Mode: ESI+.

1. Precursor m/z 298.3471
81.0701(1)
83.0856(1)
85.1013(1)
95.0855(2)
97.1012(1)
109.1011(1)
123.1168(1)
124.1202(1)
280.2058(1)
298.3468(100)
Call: Tentative composition C20H44N+. Retention 10.7 min.

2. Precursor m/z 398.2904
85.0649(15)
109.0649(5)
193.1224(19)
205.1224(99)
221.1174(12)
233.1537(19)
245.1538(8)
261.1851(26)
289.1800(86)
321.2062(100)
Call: C22H40NO5+; most likely C22H36O5 as [M+NH4]+. No structure assigned. Retention 10.7 min.
Peak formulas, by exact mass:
  85.0649 = C5H9O+
  109.0649 = C7H9O+
  193.1224 = C12H17O2+
  205.1224 = C13H17O2+
  321.2062 = C19H29O4+ (C3H11NO lost)

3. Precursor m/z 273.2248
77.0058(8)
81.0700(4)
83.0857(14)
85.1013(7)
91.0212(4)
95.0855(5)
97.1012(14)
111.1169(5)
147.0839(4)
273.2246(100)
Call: C16H33OS+; most likely C16H32OS as [M+H]+. No structure assigned. Retention 10.7 min.
Peak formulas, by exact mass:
  77.0058 = C2H5OS+
  81.0700 = C6H9+
  83.0857 = C6H11+
  85.1013 = C6H13+
  91.0212 = C3H7OS+
  95.0855 = C7H11+
  97.1012 = C7H13+
  111.1169 = C8H15+
  147.0839 = C7H15OS+
  273.2246 = C16H33OS+ precursor

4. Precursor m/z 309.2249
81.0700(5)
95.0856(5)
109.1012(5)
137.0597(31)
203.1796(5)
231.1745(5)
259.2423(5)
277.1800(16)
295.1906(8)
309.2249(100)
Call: By mass alone: 109.1012 C8H13+, 95.0856 C7H11+, 81.0700 C6H9+. Retention 10.7 min.

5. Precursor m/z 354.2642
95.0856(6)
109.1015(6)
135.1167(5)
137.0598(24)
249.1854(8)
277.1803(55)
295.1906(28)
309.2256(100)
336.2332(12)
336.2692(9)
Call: Tentative composition C20H36NO4+. Retention 10.7 min.

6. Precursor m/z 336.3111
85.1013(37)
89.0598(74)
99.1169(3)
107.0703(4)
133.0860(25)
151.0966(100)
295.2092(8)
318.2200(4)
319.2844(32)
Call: Likely Triethylene Glycol Monododecyl Ether, CCCCCCCCCCCCOCCOCCOCCO or a close isomer (C18H38O4, [M+NH4]+). Likely class: Organooxygen compounds. Retention 10.8 min.
Candidates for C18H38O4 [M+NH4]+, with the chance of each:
  Triethylene Glycol Monododecyl Ether, CCCCCCCCCCCCOCCOCCOCCO 0.72
  2-[2-[2-(10-methylundecoxy)ethoxy]ethoxy]ethanol, CC(C)CCCCCCCCCOCCOCCOCCO 0.06
  2-[2-[2-(3-methylundecoxy)ethoxy]ethoxy]ethanol, CCCCCCCCC(C)CCOCCOCCOCCO 0.05
  2-[2-[2-(9-methylundecoxy)ethoxy]ethoxy]ethanol, CCC(C)CCCCCCCCOCCOCCOCCO 0.04
  2-[2-[2-(5-methylundecoxy)ethoxy]ethoxy]ethanol, CCCCCCC(C)CCCCOCCOCCOCCO 0.03
  not listed 0.10
Peak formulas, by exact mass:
  85.1013 = C6H13+
  107.0703 = C4H11O3+
  151.0966 = C6H15O4+
  319.2844 = C18H39O4+ (NH3 lost)

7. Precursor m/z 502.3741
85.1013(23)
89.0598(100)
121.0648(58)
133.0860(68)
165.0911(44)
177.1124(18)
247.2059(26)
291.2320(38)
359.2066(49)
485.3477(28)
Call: Tentatively CCCCCCCCCc1ccc(OCCOCCOCCOCCOCCOCCO)cc1 or a related isomer (C27H48O7, [M+NH4]+). Likely class: Benzene and substituted derivatives. Retention 10.8 min.
Candidates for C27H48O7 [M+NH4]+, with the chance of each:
  CCCCCCC(C)(C)c1ccc(OCCOCCOCCOCCOCCOCCO)cc1 0.21
  CCCCCCCCCc1ccc(OCCOCCOCCOCCOCCOCCO)cc1 0.14
  not listed 0.65
Peak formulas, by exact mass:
  85.1013 = C6H13+
  121.0648 = C8H9O+
  165.0911 = C10H13O2+
  247.2059 = C17H27O+
  359.2066 = C18H31O7+
  485.3477 = C27H49O7+ (NH3 lost)

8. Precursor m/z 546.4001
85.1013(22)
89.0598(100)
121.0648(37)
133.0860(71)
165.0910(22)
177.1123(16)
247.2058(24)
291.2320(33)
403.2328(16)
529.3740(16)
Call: Tentatively CCCCCCCCCc1ccc(OCCOCCOCCOCCOCCOCCOCCO)cc1 or a related isomer (C29H52O8, [M+NH4]+). Likely class: Benzene and substituted derivatives. Retention 10.8 min.
Candidates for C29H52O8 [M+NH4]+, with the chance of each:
  CCCCCCCCCc1ccc(OCCOCCOCCOCCOCCOCCOCCO)cc1 0.22
  CCCCCCC(C)(C)c1ccc(OCCOCCOCCOCCOCCOCCOCCO)cc1 0.18
  not listed 0.60
Peak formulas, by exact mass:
  85.1013 = C6H13+
  121.0648 = C8H9O+
  165.0910 = C10H13O2+
  247.2058 = C17H27O+
  291.2320 = C19H31O2+
  403.2328 = C20H35O8+
  529.3740 = C29H53O8+ (NH3 lost)

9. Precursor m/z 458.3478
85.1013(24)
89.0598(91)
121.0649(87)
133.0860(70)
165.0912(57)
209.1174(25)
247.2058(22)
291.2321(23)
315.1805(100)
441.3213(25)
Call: Tentatively CCCCCCCCCc1ccc(OCCOCCOCCOCCOCCO)cc1 or a related isomer (C25H44O6, [M+NH4]+). Likely class: Benzene and substituted derivatives. Retention 10.8 min.
Candidates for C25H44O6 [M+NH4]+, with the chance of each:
  CCCCCCC(C)(C)c1ccc(OCCOCCOCCOCCOCCO)cc1 0.28
  CCCCCCCCCc1ccc(OCCOCCOCCOCCOCCO)cc1 0.14
  not listed 0.58
Peak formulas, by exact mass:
  85.1013 = C6H13+
  121.0649 = C8H9O+
  165.0912 = C10H13O2+
  209.1174 = C12H17O3+
  247.2058 = C17H27O+
  315.1805 = C16H27O6+
  441.3213 = C25H45O6+ (NH3 lost)

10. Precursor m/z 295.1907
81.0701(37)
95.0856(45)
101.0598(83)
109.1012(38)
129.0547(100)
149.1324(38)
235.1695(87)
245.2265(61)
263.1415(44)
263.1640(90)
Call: C17H27O4+; most likely C17H26O4 as [M+H]+. No structure assigned. Retention 10.8 min.
Peak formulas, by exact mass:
  81.0701 = C6H9+
  95.0856 = C7H11+
  101.0598 = C5H9O2+
  109.1012 = C8H13+
  129.0547 = C6H9O3+
  149.1324 = C11H17+
  235.1695 = C15H23O2+ (C2H4O2 lost)
  263.1640 = C16H23O3+ (CH4O lost)

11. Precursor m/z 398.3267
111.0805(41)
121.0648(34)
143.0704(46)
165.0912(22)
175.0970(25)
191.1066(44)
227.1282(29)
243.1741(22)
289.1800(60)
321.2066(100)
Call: C23H44NO4+; most likely C23H40O4 as [M+NH4]+. No structure assigned. A better scan would help confirm this. Retention 10.8 min.
Peak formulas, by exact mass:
  111.0805 = C7H11O+
  121.0648 = C8H9O+
  143.0704 = C7H11O3+
  165.0912 = C10H13O2+
  175.0970 = C8H15O4+
  191.1066 = C12H15O2+
  227.1282 = C12H19O4+

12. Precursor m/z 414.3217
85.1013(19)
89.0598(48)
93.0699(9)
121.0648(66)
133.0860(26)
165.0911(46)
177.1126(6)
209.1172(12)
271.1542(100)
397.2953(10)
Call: C23H44NO5+; most likely C23H40O5 as [M+NH4]+. No structure assigned. Retention 10.8 min.
Candidates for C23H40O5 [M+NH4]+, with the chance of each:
  CCCCCCC(C)(C)c1ccc(OCCOCCOCCOCCO)cc1 0.30
  not listed 0.70
Peak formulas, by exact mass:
  85.1013 = C6H13+
  93.0699 = C7H9+
  121.0648 = C8H9O+
  165.0911 = C10H13O2+
  209.1172 = C12H17O3+
  271.1542 = C14H23O5+
  397.2953 = C23H41O5+ (NH3 lost)

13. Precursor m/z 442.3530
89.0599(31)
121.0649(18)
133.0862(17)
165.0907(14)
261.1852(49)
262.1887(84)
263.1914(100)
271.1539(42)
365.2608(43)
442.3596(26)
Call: C25H48NO5+; most likely C25H44O5 as [M+NH4]+. No structure assigned. Much of the strong signal is not assigned to this ion. Retention 10.8 min.

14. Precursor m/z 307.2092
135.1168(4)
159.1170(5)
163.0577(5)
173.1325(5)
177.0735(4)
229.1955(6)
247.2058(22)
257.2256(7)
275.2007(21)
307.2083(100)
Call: By mass alone: 173.1325 C13H17+, 159.1170 C12H15+, 135.1168 C10H15+. Retention 10.9 min.

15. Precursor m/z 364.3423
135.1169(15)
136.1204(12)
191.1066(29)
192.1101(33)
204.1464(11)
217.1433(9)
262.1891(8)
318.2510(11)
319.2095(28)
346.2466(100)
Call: Tentative composition C20H46NO4+. A better scan would help confirm this. Much of the strong signal is not assigned to this ion. Retention 10.9 min.

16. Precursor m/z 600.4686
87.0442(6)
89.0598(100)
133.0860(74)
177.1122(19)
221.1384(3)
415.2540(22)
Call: Likely Polidocanol, CCCCCCCCCCCCOCCOCCOCCOCCOCCOCCOCCOCCOCCO or a close isomer (C30H62O10, [M+NH4]+). Likely class: Organooxygen compounds. Retention 10.9 min.
Candidates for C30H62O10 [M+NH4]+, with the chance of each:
  Polidocanol, CCCCCCCCCCCCOCCOCCOCCOCCOCCOCCOCCOCCOCCO 0.86
  not listed 0.14
Peak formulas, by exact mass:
  87.0442 = C4H7O2+
  89.0598 = C4H9O2+
  133.0860 = C6H13O3+
  177.1122 = C8H17O4+
  415.2540 = C18H39O10+

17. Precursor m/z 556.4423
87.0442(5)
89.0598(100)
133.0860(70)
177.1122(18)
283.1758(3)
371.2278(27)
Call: Likely Octaethylene glycol monododecyl ether, CCCCCCCCCCCCOCCOCCOCCOCCOCCOCCOCCOCCO or a close isomer (C28H58O9, [M+NH4]+). Likely class: Organooxygen compounds. Retention 10.9 min.
Candidates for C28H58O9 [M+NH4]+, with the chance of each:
  Octaethylene glycol monododecyl ether, CCCCCCCCCCCCOCCOCCOCCOCCOCCOCCOCCOCCO 0.75
  not listed 0.25
Peak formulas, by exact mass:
  87.0442 = C4H7O2+
  89.0598 = C4H9O2+
  133.0860 = C6H13O3+
  177.1122 = C8H17O4+
  371.2278 = C16H35O9+

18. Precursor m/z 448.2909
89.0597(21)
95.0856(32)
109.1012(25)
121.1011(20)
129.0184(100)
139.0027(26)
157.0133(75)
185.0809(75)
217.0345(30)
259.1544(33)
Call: Tentative composition C22H42NO8+. Retention 10.9 min.
Peak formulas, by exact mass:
  89.0597 = C4H9O2+
  95.0856 = C7H11+
  109.1012 = C8H13+
  121.1011 = C9H13+
  129.0184 = C5H5O4+
  157.0133 = C6H5O5+
  185.0809 = C9H13O4+
  217.0345 = C8H9O7+
  259.1544 = C13H23O5+

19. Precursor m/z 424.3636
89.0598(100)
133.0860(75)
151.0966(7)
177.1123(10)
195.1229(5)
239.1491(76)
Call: Likely Laureth-5, CCCCCCCCCCCCOCCOCCOCCOCCOCCO or a close isomer (C22H46O6, [M+NH4]+). Likely class: Organooxygen compounds. Retention 10.9 min.
Candidates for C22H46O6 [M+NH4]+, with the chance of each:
  Laureth-5, CCCCCCCCCCCCOCCOCCOCCOCCOCCO 0.49
  CCCCCCCCCCC(C)OCCOCCOCCOCCOCCO 0.17
  CCCCCCCCCC(CC)OCCOCCOCCOCCOCCO 0.09
  CCCCCCCC(CCCC)OCCOCCOCCOCCOCCO 0.04
  not listed 0.21
Peak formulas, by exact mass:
  151.0966 = C6H15O4+
  195.1229 = C8H19O5+
  239.1491 = C10H23O6+

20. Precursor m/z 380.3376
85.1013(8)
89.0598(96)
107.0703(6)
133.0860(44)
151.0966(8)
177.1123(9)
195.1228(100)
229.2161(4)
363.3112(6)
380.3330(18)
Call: Tentatively 3,6,9,12-Tetraoxatetracosan-1-ol, CCCCCCCCCCCCOCCOCCOCCOCCO or a related isomer (C20H42O5, [M+NH4]+). Likely class: Organooxygen compounds. Retention 10.9 min.
Candidates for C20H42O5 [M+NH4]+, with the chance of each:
  3,6,9,12-Tetraoxatetracosan-1-ol, CCCCCCCCCCCCOCCOCCOCCOCCO 0.68
  2-[2-[2-(2-dodecan-2-yloxyethoxy)ethoxy]ethoxy]ethanol, CCCCCCCCCCC(C)OCCOCCOCCOCCO 0.09
  2-[2-[2-(2-dodecan-3-yloxyethoxy)ethoxy]ethoxy]ethanol, CCCCCCCCCC(CC)OCCOCCOCCOCCO 0.06
  not listed 0.17
Peak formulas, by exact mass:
  85.1013 = C6H13+
  107.0703 = C4H11O3+
  151.0966 = C6H15O4+
  195.1228 = C8H19O5+
  363.3112 = C20H43O5+ (NH3 lost)
  380.3330 = C20H46NO5+ precursor

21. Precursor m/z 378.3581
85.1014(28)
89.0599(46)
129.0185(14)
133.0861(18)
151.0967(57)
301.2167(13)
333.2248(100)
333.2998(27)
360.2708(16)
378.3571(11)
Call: Tentative composition C21H48NO4+. Retention 10.9 min.
Peak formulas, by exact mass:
  85.1014 = C6H13+
  151.0967 = C6H15O4+
  333.2998 = C19H41O4+ (C2H7N lost)
  378.3571 = C21H48NO4+ precursor

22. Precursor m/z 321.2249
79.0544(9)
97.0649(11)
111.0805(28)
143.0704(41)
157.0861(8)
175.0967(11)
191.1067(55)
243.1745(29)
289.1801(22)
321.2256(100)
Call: By mass alone: 111.0805 C7H11O+, 97.0649 C6H9O+, 79.0544 C6H7+. Retention 10.9 min.

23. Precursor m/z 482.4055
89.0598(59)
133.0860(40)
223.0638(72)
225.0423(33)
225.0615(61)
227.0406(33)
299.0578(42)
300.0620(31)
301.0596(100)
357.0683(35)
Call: C25H56NO7+; most likely C25H52O7 as [M+NH4]+. No structure assigned. Retention 11.0 min.

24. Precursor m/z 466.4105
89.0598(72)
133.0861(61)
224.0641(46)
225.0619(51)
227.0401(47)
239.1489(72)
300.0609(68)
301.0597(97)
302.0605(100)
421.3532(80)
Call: The ion is C25H56NO6+. A better scan would help confirm this. Retention 11.0 min.

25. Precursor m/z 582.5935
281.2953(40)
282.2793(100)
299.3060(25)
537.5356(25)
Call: C36H76N3O2+; most likely C36H72N2O2 as [M+NH4]+. No structure assigned. Retention 11.0 min.
Candidates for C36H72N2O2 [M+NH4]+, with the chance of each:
  N-[2-(hexadecanoylamino)ethyl]octadecanamide, CCCCCCCCCCCCCCCCCC(=O)NCCNC(=O)CCCCCCCCCCCCCCC 0.62
  not listed 0.38
Peak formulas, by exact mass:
  281.2953 = C18H37N2+
  282.2793 = C18H36NO+
  299.3060 = C18H39N2O+
  537.5356 = C34H69N2O2+ (C2H7N lost)

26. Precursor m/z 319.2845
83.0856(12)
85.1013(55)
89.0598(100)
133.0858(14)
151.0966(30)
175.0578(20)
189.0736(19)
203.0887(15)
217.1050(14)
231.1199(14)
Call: Tentatively Triethylene Glycol Monododecyl Ether, CCCCCCCCCCCCOCCOCCOCCO or a related isomer (C18H38O4, [M+H]+). Retention 11.0 min.
Peak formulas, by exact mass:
  83.0856 = C6H11+
  85.1013 = C6H13+
  151.0966 = C6H15O4+

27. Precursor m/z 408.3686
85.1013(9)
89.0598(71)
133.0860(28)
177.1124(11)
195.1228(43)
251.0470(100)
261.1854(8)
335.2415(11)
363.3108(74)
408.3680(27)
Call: C22H50NO5+; most likely C22H46O5 as [M+NH4]+. No structure assigned. Retention 11.0 min.
Candidates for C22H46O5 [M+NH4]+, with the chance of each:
  2-[2-[2-(2-tetradecoxyethoxy)ethoxy]ethoxy]ethanol, CCCCCCCCCCCCCCOCCOCCOCCOCCO 0.29
  not listed 0.71
Peak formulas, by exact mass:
  85.1013 = C6H13+
  195.1228 = C8H19O5+
  363.3108 = C20H43O5+ (C2H7N lost)
  408.3680 = C22H50NO5+ precursor

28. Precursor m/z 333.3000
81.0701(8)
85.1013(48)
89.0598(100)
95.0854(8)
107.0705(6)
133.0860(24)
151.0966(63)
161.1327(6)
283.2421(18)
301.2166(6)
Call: Tentatively 2-[2-(2-tridecoxyethoxy)ethoxy]ethanol, CCCCCCCCCCCCCOCCOCCOCCO or a related isomer (C19H40O4, [M+H]+). Likely class: Organooxygen compounds. Retention 11.0 min.
Candidates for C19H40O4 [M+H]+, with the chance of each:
  2-[2-(2-tridecoxyethoxy)ethoxy]ethanol, CCCCCCCCCCCCCOCCOCCOCCO 0.18
  not listed 0.82
Peak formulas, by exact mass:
  81.0701 = C6H9+
  85.1013 = C6H13+
  95.0854 = C7H11+
  107.0705 = C4H11O3+
  151.0966 = C6H15O4+
  161.1327 = C12H17+

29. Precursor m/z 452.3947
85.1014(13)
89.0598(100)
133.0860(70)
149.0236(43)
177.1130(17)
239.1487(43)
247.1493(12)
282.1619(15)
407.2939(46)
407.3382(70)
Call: Tentatively CCCCCCCCCCCCCCOCCOCCOCCOCCOCCO or a related isomer (C24H50O6, [M+NH4]+). Likely class: Organooxygen compounds. Retention 11.0 min.
Candidates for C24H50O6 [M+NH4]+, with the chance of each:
  CCCCCCCCCCCCCCOCCOCCOCCOCCOCCO 0.66
  not listed 0.34
Peak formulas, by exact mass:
  85.1014 = C6H13+
  239.1487 = C10H23O6+
  407.3382 = C22H47O6+ (C2H7N lost)

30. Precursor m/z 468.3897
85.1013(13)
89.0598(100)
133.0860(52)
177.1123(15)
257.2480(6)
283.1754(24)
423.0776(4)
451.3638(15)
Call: C24H54NO7+; most likely C24H50O7 as [M+NH4]+. No structure assigned. Likely class: Organooxygen compounds. Retention 11.0 min.
Candidates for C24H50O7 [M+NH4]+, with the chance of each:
  Hexaethylene glycol monododecyl ether, CCCCCCCCCCCCOCCOCCOCCOCCOCCOCCO 0.38
  CCCCCCCCCCC(C)OCCOCCOCCOCCOCCOCCO (in silico) 0.05
  not listed 0.57
Peak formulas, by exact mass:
  85.1013 = C6H13+
  257.2480 = C16H33O2+
  283.1754 = C12H27O7+
  451.3638 = C24H51O7+ (NH3 lost)

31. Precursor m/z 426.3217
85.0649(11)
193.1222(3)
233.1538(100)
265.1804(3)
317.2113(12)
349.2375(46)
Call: Tentative composition C24H44NO5+. A better scan would help confirm this. Retention 11.0 min.
Peak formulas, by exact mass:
  85.0649 = C5H9O+
  233.1538 = C15H21O2+
  349.2375 = C21H33O4+ (C3H11NO lost)

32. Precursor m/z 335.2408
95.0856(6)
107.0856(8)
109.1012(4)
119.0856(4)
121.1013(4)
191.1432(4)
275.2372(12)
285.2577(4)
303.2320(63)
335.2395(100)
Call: By mass alone: 121.1013 C9H13+, 119.0856 C9H11+, 109.1012 C8H13+, 107.0856 C8H11+, 95.0856 C7H11+. Retention 11.1 min.

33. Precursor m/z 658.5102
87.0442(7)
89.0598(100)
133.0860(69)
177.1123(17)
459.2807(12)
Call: C33H72NO11+; most likely C33H68O11 as [M+NH4]+. No structure assigned. Likely class: Organooxygen compounds. Retention 11.1 min.
Candidates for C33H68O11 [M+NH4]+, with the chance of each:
  C13-Alcohol-10-ethoxylate, CCCCCCCCCCCCCOCCOCCOCCOCCOCCOCCOCCOCCOCCOCCO 0.23
  CCCCCCCCCCCC(C)OCCOCCOCCOCCOCCOCCOCCOCCOCCOCCO 0.20
  CC(C)CCCCCCCCCCOCCOCCOCCOCCOCCOCCOCCOCCOCCOCCO 0.05
  not listed 0.52
Peak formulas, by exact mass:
  87.0442 = C4H7O2+
  89.0598 = C4H9O2+
  133.0860 = C6H13O3+
  177.1123 = C8H17O4+
  459.2807 = C20H43O11+

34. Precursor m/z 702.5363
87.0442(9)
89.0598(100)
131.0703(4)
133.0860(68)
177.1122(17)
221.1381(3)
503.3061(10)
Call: Tentative composition C35H76NO12+. Retention 11.1 min.
Candidates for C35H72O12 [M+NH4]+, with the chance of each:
  CCCCCCCCCCCCCOCCOCCOCCOCCOCCOCCOCCOCCOCCOCCOCCO 0.41
  not listed 0.59
Peak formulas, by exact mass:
  87.0442 = C4H7O2+
  89.0598 = C4H9O2+
  133.0860 = C6H13O3+
  177.1122 = C8H17O4+
  503.3061 = C22H47O12+

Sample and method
Source given for the study: environmental samples
Instrument: Q Exactive
Study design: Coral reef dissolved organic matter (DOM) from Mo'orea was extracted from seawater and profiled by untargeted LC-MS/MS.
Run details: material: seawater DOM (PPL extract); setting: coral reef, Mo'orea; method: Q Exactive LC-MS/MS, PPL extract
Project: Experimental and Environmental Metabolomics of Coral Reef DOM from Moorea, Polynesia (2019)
